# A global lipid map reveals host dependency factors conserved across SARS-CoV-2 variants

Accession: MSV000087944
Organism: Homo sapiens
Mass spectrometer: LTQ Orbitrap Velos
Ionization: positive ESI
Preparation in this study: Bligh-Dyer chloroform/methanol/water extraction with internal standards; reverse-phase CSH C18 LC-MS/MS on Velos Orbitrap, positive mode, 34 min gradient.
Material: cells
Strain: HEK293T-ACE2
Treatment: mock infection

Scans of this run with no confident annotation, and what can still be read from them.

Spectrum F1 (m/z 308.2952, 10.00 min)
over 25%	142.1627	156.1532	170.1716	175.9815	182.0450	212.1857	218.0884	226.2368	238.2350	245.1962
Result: Tentative composition C20H38NO+. Much of the strong signal is not assigned to this ion.

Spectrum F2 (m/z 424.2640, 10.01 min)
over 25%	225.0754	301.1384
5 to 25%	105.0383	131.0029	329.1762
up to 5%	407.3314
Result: Composition C30H34NO+; not identified further. This scan alone may not settle the call. Much of the strong signal is not assigned to this ion.

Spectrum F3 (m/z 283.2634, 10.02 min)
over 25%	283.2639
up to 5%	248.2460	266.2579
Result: Tentative composition C18H35O2+. This scan alone may not settle the call.
